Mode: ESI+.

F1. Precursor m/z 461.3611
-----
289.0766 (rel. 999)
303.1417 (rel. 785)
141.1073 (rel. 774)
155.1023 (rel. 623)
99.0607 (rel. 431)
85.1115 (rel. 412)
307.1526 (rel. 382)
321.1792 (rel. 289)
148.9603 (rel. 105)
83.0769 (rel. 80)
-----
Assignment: Tentative composition C29H49O4+. This scan alone may not settle the call. Much of the strong signal is not assigned to this ion. Elutes at 1200 s.

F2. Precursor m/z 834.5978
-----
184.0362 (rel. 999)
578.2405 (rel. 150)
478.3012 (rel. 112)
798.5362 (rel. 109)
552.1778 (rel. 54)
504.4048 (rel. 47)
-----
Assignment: Likely the lipid PC 40:6 (C48H84NO8P, [M+H]+). Confidence 0.71. Elutes at 1218 s.
Assigned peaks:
- 184.0362 C4H11NO5P+
- 504.4048 C31H54NO4+

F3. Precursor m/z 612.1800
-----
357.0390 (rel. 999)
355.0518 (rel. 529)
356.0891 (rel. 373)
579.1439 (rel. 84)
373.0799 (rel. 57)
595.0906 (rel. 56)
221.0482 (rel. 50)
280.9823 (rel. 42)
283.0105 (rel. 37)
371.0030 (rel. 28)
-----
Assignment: Reads as siloxane background ion. This scan alone may not settle the call. Confidence 0.93. Elutes at 1228 s.

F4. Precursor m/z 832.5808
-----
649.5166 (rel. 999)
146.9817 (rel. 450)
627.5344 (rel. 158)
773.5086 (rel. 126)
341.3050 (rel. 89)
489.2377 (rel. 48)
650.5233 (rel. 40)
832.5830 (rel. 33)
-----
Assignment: Tentatively the lipid PC 38:4 (C46H84NO8P, [M+Na]+). Confidence 0.50. Elutes at 1236 s.
Assigned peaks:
- 146.9817 C2H5NaO4P+
- 341.3050 C21H41O3+
- 489.2377 C25H39NaO6P+
- 627.5344 C41H71O4+
- 773.5086 C43H75NaO8P+
- 832.5830 C46H84NNaO8P+ (precursor)

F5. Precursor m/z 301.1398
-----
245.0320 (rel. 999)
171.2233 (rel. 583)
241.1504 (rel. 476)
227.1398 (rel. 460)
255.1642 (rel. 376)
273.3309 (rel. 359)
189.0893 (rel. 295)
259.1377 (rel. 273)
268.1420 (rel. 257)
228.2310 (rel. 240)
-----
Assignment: Ion formula C16H22NaO4+; adduct and structure open. Another ion of the same compound would help confirm this. Elutes at 1240 s.

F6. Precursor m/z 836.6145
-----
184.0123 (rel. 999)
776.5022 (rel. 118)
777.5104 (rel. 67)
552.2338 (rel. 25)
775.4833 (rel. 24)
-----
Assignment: Tentative composition C48H87NO8P+. Class: Glycerophospholipids. This scan alone may not settle the call. Confidence 0.84. Elutes at 1242 s.

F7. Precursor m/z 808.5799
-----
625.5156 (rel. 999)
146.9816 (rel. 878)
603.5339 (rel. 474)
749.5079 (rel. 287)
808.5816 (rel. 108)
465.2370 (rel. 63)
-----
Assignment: Tentative composition C44H84NNaO8P+. Class: Glycerophospholipids. Confidence 0.64. Elutes at 1249 s.
Assigned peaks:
- 146.9816 C2H5NaO4P+
- 465.2370 C23H39NaO6P+
- 603.5339 C39H71O4+
- 749.5079 C41H75NaO8P+
- 808.5816 C44H84NNaO8P+ (precursor)

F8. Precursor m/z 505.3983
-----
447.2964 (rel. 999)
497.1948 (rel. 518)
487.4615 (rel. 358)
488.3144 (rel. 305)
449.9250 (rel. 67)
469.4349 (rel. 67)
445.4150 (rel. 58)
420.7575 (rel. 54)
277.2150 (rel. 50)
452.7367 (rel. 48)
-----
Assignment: Tentative composition C30H53N2O4+. This scan alone may not settle the call. Much of the strong signal is not assigned to this ion. Elutes at 1251 s.

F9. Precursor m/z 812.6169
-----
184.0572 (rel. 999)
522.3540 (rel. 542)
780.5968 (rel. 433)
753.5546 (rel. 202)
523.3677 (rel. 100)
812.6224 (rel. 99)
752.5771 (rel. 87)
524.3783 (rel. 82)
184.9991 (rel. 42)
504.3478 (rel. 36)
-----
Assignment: Tentative composition C46H87NO8P+. This scan alone may not settle the call. Elutes at 1254 s.

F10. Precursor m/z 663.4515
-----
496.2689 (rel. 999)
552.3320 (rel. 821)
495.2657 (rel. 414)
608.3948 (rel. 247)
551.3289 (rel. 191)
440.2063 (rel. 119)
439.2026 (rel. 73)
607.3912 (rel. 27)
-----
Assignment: [M+H]+ of C42H63O4P, probably Tris(2,4-di-tert-butylphenyl)phosphate, CC(C)(C)c1ccc(OP(=O)(Oc2ccc(C(C)(C)C)cc2C(C)(C)C)Oc2ccc(C(C)(C)C)cc2C(C)(C)C)c(C(C)(C)C)c1. Elutes at 1263 s.

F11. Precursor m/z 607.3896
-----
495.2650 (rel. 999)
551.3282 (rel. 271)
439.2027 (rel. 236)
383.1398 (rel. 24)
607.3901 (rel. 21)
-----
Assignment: C38H56O4P+; most likely C38H55O4P as [M+H]+. No structure assigned. Class: Organic phosphoric acids and derivatives. Confidence 0.88. Elutes at 1265 s.
Assigned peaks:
- 439.2027 C26H32O4P+
- 495.2650 C30H40O4P+
- 551.3282 C34H48O4P+
- 607.3901 C38H56O4P+ (precursor)
Candidates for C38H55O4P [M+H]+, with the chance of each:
- CC(C)(C)c1ccc(OP(=O)(Oc2ccc(C(C)(C)C)cc2C(C)(C)C)Oc2ccc(C(C)(C)C)cc2C(C)(C)C)cc1 (in silico) (0.16)
- (2-tert-butylphenyl) bis(2,4-ditert-butylphenyl) phosphate, CC(C)(C)c1ccc(OP(=O)(Oc2ccccc2C(C)(C)C)Oc2ccc(C(C)(C)C)cc2C(C)(C)C)c(C(C)(C)C)c1 (0.04)
- none of these (0.80)

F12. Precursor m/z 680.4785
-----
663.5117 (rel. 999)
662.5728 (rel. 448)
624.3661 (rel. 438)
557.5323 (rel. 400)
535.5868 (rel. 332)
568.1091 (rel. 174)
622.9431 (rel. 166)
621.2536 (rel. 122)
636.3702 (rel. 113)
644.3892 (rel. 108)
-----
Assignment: Tentative composition C42H67NO4P+. Another ion of the same compound would help confirm this. Elutes at 1266 s.

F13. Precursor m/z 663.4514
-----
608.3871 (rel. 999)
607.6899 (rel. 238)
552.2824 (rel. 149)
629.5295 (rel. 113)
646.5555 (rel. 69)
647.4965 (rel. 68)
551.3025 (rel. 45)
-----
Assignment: Ion formula C42H64O4P+; adduct and structure open. This scan alone may not settle the call. Much of the strong signal is not assigned to this ion. Elutes at 1293 s.

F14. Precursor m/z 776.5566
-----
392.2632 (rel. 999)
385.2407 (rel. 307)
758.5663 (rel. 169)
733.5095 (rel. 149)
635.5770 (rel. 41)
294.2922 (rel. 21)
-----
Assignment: Ion formula C45H79NO7P+; adduct and structure open. This scan alone may not settle the call. Elutes at 1295 s.

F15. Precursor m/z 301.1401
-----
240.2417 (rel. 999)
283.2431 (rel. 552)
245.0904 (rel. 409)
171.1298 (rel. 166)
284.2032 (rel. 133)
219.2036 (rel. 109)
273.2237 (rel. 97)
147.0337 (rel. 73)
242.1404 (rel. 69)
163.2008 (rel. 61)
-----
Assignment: Ion formula C16H22NaO4+; adduct and structure open. Another ion of the same compound would help confirm this. Elutes at 1297 s.

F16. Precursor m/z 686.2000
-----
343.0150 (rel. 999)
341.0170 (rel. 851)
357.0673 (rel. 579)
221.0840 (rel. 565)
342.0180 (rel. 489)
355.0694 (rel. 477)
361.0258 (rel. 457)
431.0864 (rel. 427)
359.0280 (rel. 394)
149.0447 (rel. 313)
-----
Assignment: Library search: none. Formula: undetermined. Small ions: 149.0447 C5H9O5+. Elutes at 1305 s.

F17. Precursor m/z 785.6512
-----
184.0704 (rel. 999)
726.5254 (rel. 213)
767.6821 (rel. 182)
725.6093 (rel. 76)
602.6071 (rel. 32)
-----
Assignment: Ion formula C45H90N2O6P+; adduct and structure open. Elutes at 1317 s.

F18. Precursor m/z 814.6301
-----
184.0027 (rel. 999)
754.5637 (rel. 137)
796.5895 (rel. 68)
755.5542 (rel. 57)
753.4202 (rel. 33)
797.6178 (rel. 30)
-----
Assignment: Tentative composition C46H89NO8P+. This scan alone may not settle the call. Confidence 0.71. Elutes at 1321 s.

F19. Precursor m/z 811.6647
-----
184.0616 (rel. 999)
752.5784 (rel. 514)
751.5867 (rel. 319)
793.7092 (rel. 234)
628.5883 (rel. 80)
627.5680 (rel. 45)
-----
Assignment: Tentative composition C47H92N2O6P+. This scan alone may not settle the call. Elutes at 1325 s.

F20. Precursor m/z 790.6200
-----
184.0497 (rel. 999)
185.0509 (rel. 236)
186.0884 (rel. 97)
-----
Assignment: Tentative composition C47H84NO8+. This scan alone may not settle the call. Much of the strong signal is not assigned to this ion. Elutes at 1325 s.

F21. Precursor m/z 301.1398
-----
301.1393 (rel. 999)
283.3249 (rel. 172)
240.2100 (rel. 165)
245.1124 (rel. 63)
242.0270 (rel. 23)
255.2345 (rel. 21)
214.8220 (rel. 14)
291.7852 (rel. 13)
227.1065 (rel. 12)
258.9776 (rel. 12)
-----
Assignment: Tentative composition C16H22NaO4+. This scan alone may not settle the call. Elutes at 1330 s.

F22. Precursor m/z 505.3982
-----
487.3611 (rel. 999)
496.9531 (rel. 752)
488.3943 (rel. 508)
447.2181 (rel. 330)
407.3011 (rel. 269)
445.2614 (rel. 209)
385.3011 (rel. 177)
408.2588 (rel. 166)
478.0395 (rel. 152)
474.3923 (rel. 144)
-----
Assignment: Tentative composition C30H53N2O4+. This scan alone may not settle the call. Elutes at 1331 s.

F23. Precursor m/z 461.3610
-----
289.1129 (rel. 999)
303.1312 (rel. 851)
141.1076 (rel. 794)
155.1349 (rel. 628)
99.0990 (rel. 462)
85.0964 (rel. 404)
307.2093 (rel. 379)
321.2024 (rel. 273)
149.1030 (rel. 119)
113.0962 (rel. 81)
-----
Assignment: Tentative composition C29H49O4+. This scan alone may not settle the call. Much of the strong signal is not assigned to this ion. Elutes at 1346 s.

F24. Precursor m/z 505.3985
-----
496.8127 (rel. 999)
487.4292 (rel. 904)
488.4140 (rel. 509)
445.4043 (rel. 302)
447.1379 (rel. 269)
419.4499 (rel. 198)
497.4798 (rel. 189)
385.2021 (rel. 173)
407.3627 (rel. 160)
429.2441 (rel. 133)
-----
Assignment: Tentative composition C30H53N2O4+. This scan alone may not settle the call. Much of the strong signal is not assigned to this ion. Elutes at 1352 s.

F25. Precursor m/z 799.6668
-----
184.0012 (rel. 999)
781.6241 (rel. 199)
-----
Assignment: Tentative composition C46H92N2O6P+. Confidence 0.65. Elutes at 1354 s.
Assigned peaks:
- 184.0012 C3H7NO6P+

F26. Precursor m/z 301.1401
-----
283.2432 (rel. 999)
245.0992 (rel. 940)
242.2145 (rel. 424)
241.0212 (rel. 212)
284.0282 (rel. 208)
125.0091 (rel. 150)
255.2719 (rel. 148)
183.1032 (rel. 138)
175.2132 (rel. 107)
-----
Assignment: Ion formula C16H22NaO4+; adduct and structure open. Another ion of the same compound would help confirm this. Elutes at 1361 s.

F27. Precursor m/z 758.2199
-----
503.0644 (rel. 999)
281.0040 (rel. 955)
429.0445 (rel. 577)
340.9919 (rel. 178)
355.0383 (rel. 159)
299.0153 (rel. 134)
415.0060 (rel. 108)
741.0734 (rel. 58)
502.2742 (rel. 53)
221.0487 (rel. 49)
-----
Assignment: Reads as siloxane background ion. This scan alone may not settle the call. Confidence 0.93. Elutes at 1364 s.

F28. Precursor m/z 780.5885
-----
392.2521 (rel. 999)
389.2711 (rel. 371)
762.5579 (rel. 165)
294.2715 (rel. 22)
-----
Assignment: Ion formula C45H83NO7P+; adduct and structure open. This scan alone may not settle the call. Elutes at 1366 s.

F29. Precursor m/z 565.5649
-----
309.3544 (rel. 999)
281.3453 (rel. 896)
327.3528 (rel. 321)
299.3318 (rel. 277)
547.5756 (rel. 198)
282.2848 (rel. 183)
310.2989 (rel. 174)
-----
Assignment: Ion formula C36H73N2O2+; adduct and structure open. This scan alone may not settle the call. Elutes at 1368 s.

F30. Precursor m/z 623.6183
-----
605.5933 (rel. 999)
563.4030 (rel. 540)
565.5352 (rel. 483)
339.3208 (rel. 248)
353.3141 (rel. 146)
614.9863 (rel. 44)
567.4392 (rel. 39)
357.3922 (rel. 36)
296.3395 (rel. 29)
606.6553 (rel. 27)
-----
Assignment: Reads as inorganic or metal-containing ion. Confidence 0.80. Elutes at 1372 s.

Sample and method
Instrument: LTQ Velos ETD
Run type: pooled QC
Method: LC-MS/MS lipidomics, positive mode
Dataset: Undiagnosed Disease Network Study Results, CSF lipidomics and metabolomics
